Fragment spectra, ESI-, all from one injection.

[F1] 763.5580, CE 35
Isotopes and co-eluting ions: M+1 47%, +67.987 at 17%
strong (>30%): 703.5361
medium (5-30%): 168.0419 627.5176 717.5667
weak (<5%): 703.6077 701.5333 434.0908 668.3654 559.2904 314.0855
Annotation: Probably SM 34:1;O3, C39H79N2O7P, as [M+HCOO]-. This scan alone may not settle the call. RT 6.1 min.
Annotated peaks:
168.0419 = C4H11NO4P-
703.5361 = C38H76N2O7P-

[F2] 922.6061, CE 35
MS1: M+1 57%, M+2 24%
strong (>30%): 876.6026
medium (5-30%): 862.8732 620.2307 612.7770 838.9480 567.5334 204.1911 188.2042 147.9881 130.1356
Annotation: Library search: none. Formula: undetermined. Precursor loses CH2O2 to 876.6026. RT 6.1 min.

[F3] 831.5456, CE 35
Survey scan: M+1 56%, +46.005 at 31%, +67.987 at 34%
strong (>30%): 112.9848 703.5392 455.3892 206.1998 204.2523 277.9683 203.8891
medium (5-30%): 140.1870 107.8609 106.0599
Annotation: Tentative composition C41H81N2NaO11P-. Another ion of the same compound would help confirm this. RT 6.1 min.
Annotated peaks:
112.9848 = C2H2NaO4-

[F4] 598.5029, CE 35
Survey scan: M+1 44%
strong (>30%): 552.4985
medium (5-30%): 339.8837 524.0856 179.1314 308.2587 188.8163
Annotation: Tentative composition C35H68NO6-. RT 6.1 min.
Annotated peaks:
308.2587 = C19H34NO2-
552.4985 = C34H66NO4-

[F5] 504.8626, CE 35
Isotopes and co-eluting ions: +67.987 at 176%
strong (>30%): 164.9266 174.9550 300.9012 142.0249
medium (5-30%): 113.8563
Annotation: Reads as inorganic or metal-containing ion. RT 6.2 min.

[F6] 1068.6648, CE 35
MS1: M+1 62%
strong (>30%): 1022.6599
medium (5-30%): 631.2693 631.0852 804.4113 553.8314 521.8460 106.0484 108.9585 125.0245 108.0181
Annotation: Tentative composition C53H98NO20-. This scan alone may not settle the call. RT 6.2 min.
Annotated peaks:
125.0245 = C6H5O3-
631.2693 = C22H47O20-
1022.6599 = C52H96NO18-

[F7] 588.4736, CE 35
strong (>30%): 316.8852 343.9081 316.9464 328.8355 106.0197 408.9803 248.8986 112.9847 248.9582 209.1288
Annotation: Tentative composition C35H62N3O4-. Another ion of the same compound would help confirm this. Some main peaks are unassigned, so the spectrum may be mixed. The spectrum may be mixed. RT 6.2 min.

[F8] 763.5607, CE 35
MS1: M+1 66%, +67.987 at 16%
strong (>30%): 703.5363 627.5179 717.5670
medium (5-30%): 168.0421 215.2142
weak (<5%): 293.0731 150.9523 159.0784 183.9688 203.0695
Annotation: Probably SM 34:1;O3, C39H79N2O7P, as [M+HCOO]-. This scan alone may not settle the call. RT 6.2 min.
Annotated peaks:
159.0784 = C6H11N2O3-
168.0421 = C4H11NO4P-
703.5363 = C38H76N2O7P-

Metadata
Organism: Homo sapiens
MS platform: Obitrap ID-X Tribrid
Study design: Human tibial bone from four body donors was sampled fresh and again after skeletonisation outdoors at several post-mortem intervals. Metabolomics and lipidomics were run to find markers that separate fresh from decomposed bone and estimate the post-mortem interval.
Material: tibial bone
Decomposition stage: Fresh
Time: 2-10 days (fresh, pre-placement)
Clinical group: deceased body donor
Method: HILIC, negative ESI, metabolomics
Project: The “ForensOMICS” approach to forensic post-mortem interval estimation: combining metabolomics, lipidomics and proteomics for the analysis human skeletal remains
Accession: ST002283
